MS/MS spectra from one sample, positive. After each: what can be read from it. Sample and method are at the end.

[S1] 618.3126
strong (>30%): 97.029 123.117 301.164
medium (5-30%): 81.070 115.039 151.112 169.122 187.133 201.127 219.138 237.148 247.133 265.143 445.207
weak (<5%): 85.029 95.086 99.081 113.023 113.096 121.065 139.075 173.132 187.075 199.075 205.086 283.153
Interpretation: Candidate ion formulas, none certain: C29H48NO13+ (score 0.73, explains 100%). If right, neutral C29H44O13, [M+NH4]+. Small ions: 123.117 C9H15+, 115.039 C5H7O3+, 97.029 C5H5O2+, 81.070 C6H9+. Retention 314 s.

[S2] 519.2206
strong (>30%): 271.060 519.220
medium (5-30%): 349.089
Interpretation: Ion formula probably C25H36NaO10+. Estimated probability 0.64. Retention 314 s.

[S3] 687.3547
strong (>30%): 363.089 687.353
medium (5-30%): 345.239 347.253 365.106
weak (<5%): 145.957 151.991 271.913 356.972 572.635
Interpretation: Assigned ions: 365.106 C12H22NaO11+, 363.089 C12H20NaO11+. Ion formula probably C32H56NaO14+. Class: Prenol lipids. Estimated probability 0.77. Retention 317 s.

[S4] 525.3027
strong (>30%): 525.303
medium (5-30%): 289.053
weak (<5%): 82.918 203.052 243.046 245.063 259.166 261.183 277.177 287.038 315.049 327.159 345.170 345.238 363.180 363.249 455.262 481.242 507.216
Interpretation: C26H46NaO9+; most likely C26H46O9 as [M+Na]+. No structure assigned. Estimated probability 0.77. Retention 317 s.

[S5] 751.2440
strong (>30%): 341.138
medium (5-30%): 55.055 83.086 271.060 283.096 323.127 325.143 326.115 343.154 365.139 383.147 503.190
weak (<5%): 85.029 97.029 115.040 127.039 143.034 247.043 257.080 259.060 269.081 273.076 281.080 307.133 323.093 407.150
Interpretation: Candidate ion formulas, none certain: C35H43O18+ (score 0.82, explains 95%); C28H48O21P+ (score 0.10, explains 100%). If right, neutral C35H42O18, [M+H]+. Small ions: 83.086 C6H11+, 55.055 C4H7+. Retention 319 s.

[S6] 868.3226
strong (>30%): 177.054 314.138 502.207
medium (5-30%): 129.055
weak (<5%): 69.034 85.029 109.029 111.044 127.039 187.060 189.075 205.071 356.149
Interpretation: C40H54NO20+; most likely C40H53NO20 as [M+H]+. No structure assigned. Estimated probability 0.86. Retention 320 s.

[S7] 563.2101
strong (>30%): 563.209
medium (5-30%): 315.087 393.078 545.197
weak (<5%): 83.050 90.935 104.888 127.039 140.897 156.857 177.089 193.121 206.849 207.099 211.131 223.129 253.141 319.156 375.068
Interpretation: Fragment formulas: 393.078 C16H18NaO10+, 375.068 C16H16NaO9+, 315.087 C17H15O6+, 253.141 C12H22NaO4+, 207.099 C10H16NaO3+, 177.089 C9H14NaO2+. C26H36NaO12+; most likely C26H36O12 as [M+Na]+. No structure assigned. Estimated probability 0.70. Retention 323 s.

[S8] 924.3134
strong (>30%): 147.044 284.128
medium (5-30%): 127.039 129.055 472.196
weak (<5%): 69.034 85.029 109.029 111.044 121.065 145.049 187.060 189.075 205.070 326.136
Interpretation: Ion formula probably C42H54NO22+. Estimated probability 0.74. Retention 323 s.

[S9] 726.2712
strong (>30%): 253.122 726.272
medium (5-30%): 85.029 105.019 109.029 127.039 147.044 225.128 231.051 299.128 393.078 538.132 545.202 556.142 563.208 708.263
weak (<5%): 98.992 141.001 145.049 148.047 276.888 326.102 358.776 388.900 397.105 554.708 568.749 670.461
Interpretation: Ion formula probably C35H45NNaO14+. This ion alone may not settle the call. Estimated probability 0.59. Retention 327 s.

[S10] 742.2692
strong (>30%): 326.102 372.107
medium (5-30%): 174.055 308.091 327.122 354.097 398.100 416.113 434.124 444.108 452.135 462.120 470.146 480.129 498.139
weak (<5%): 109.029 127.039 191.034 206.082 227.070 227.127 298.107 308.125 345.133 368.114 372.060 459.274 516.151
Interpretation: Candidate ion formulas, none certain: C37H44NO15+ (score 0.25, explains 100%). Retention 329 s.

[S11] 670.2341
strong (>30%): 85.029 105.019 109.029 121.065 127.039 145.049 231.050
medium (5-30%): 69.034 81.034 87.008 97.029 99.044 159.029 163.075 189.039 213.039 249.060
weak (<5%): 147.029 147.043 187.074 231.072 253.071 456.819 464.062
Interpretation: Main product ions: 105.019 C3H5O4+, 85.029 C4H5O2+. C30H40NO16+; most likely C30H36O16 as [M+NH4]+. No structure assigned. Estimated probability 0.86. Retention 329 s.

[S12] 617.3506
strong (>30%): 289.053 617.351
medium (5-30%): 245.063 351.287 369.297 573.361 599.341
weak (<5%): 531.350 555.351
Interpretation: Assigned ions: 599.341 C29H52NaO11+, 573.361 C28H54NaO10+, 369.297 C20H42NaO4+, 351.287 C20H40NaO3+, 289.053 C9H14NaO9+, 245.063 C8H14NaO7+. C29H54NaO12+; most likely C29H54O12 as [M+Na]+. No structure assigned. Estimated probability 0.88. Retention 338 s.

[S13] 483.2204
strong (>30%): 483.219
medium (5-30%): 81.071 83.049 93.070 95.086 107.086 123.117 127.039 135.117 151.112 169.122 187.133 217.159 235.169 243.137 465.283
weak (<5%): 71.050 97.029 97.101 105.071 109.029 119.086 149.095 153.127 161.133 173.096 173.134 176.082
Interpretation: Candidate ion formulas, none certain: C24H35O10+ (score 0.11, explains 91%); C22H36NaO10+ (score 0.09, explains 91%). Small ions: 123.117 C9H15+, 107.086 C8H11+, 95.086 C7H11+, 83.049 C5H7O+, 81.071 C6H9+. Retention 341 s.

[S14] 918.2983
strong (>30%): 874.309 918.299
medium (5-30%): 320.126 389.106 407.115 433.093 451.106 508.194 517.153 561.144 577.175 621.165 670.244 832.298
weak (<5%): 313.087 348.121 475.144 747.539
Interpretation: C41H53NNaO21+; most likely C41H53NO21 as [M+Na]+. No structure assigned. Estimated probability 0.80. Retention 343 s.

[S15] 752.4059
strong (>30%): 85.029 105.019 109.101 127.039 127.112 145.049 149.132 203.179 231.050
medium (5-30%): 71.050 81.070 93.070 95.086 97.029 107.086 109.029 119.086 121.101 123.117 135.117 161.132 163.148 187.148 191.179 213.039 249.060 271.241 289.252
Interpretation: Ion formula probably C35H62NO16+. This ion alone may not settle the call. Estimated probability 0.55. Retention 348 s.

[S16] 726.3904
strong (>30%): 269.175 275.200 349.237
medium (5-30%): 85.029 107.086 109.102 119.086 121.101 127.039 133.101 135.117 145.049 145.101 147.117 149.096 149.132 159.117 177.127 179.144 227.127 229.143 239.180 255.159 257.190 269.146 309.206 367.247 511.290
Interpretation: Main product ions: 349.237 C21H33O4+, 269.175 C15H25O4+. Ion formula probably C33H60NO16+. Estimated probability 0.59. Retention 349 s.

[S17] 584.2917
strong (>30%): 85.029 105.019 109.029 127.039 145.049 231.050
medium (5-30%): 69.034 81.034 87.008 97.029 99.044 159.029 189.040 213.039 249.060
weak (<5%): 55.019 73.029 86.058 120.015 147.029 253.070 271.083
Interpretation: Small ions: 109.029 C6H5O2+, 105.019 C3H5O4+, 97.029 C5H5O2+, 87.008 C3H3O3+, 85.029 C4H5O2+. Retention 350 s.

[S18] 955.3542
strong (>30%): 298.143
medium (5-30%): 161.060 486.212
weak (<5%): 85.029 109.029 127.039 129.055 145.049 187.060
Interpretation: C43H59N2O22+; most likely C43H55NO22 as [M+NH4]+. No structure assigned. This ion alone may not settle the call. Estimated probability 0.83. Retention 352 s.

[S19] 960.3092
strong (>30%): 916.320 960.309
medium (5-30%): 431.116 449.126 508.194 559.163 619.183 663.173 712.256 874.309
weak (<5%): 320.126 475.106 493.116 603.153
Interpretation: Assigned ions: 916.320 C42H55NNaO20+, 603.153 C23H32NaO17+. C43H55NNaO22+; most likely C43H55NO22 as [M+Na]+. No structure assigned. Estimated probability 0.89. Retention 362 s.

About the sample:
Organism: Teucrium scorodonia
Instrument: Orbitrap Fusion
Material: leaf
Setting: botanical garden, adult live plants
Project: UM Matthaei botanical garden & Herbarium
Tags: Plant peptides
Repository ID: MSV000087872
